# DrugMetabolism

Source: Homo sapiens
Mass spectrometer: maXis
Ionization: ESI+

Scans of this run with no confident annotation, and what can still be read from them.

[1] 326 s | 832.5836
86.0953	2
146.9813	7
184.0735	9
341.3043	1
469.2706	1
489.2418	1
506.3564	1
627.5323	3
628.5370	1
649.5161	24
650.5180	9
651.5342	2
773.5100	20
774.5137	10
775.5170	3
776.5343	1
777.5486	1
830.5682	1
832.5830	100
Best ion formula, uncertain: C46H84NNaO8P+. Class: Glycerophospholipids.
Peak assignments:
- 832.5830 = C46H84NNaO8P+ (precursor)
- 773.5100 = C43H75NaO8P+
- 146.9813 = C2H5NaO4P+
- 86.0953 = C5H12N+

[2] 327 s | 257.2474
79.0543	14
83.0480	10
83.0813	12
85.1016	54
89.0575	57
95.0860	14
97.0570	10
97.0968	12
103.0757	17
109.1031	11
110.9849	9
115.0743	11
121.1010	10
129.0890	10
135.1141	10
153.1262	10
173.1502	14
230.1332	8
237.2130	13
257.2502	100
Small ions: 85.1016 C6H13+.

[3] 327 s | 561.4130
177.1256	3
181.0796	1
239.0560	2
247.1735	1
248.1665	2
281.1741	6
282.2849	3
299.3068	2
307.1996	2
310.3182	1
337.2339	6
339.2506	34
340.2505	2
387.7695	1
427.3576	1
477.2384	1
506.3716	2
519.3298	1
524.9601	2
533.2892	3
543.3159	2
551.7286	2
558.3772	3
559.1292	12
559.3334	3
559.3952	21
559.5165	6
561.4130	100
Likely formula C32H58O6 ([M+Na]+, ion C32H58NaO6+). A better scan would help confirm this.
Peak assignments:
- 561.4130 = C32H58NaO6+ (precursor)
- 427.3576 = C29H47O2+

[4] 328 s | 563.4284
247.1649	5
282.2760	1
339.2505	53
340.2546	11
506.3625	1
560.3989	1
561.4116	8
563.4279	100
Best ion formula, uncertain: C32H60NaO6+.
Peak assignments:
- 563.4279 = C32H60NaO6+ (precursor)
- 247.1649 = C14H24NaO2+

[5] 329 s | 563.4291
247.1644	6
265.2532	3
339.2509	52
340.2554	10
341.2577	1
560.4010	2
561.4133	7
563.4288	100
Best ion formula, uncertain: C32H60NaO6+.
Peak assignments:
- 563.4288 = C32H60NaO6+ (precursor)
- 265.2532 = C18H33O+
- 247.1644 = C14H24NaO2+

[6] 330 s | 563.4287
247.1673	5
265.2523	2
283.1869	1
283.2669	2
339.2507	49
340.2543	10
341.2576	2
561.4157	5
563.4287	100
Best ion formula, uncertain: C32H60NaO6+.

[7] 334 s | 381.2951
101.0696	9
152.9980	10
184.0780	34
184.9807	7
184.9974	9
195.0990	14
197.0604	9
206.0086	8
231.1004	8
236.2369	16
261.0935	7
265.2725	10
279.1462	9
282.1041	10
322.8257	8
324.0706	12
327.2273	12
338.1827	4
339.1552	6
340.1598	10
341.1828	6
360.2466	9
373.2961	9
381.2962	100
The ion is C21H42NaO4+. Another ion of the same compound would help confirm this.

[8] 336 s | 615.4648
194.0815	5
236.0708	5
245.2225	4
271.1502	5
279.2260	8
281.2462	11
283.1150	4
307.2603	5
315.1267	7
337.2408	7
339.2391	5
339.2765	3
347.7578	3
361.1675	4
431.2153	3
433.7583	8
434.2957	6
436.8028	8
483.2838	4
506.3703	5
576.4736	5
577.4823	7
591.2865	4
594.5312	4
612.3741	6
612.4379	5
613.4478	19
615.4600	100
Best ion formula, uncertain: C38H63O6+. A better scan would help confirm this.

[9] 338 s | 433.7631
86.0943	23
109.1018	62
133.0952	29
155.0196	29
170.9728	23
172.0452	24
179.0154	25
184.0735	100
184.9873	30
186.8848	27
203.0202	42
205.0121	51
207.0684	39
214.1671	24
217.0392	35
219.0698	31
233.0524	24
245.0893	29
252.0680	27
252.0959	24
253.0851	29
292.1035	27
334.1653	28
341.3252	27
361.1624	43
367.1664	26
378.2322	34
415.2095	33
Small ions: 133.0952 C5H13N2O2+, 109.1018 C8H13+.

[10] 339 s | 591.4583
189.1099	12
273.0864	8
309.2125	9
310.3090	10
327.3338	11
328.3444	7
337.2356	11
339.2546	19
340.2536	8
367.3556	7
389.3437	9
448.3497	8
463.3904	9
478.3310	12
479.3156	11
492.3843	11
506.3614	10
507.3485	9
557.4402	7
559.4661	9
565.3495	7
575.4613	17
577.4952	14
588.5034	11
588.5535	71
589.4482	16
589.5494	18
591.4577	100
Best ion formula, uncertain: C36H63O6+. A better scan would help confirm this.

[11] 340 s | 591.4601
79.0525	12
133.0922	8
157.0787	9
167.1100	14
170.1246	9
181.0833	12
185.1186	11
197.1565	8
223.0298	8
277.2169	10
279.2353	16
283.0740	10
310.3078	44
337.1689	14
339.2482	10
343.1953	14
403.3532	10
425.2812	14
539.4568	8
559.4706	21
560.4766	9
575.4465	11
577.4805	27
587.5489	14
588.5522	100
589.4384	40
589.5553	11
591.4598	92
Best ion formula, uncertain: C36H63O6+. A better scan would help confirm this. Much of the strong signal is not assigned to this ion.

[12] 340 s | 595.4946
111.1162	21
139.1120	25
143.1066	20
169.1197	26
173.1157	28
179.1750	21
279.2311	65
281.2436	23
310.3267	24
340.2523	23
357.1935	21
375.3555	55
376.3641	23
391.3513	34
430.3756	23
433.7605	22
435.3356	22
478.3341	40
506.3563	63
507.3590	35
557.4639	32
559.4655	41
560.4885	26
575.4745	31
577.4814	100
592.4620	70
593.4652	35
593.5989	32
The ion is C36H67O6+. A better scan would help confirm this. Much of the strong signal is not assigned to this ion.

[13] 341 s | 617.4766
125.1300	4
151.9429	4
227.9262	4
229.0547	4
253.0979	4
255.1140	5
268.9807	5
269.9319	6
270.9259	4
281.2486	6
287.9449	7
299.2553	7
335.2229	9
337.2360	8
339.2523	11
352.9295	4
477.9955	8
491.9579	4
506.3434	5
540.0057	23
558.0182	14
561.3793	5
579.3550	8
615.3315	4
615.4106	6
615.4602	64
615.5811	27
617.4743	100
Best ion formula, uncertain: C36H66NaO6+. A better scan would help confirm this.

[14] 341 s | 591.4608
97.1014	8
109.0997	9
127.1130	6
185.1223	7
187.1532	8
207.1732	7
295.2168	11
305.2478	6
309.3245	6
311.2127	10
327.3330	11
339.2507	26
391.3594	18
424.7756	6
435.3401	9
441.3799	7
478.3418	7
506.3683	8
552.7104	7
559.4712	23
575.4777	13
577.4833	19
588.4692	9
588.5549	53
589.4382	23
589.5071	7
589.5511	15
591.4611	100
Best ion formula, uncertain: C36H63O6+. A better scan would help confirm this.

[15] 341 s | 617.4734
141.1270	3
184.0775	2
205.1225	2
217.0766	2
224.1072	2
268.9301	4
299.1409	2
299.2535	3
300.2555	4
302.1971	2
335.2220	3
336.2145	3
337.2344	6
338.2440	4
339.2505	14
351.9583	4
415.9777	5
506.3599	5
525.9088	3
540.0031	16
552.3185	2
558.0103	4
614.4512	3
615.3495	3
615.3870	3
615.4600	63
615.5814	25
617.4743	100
Best ion formula, uncertain: C36H66NaO6+. A better scan would help confirm this.
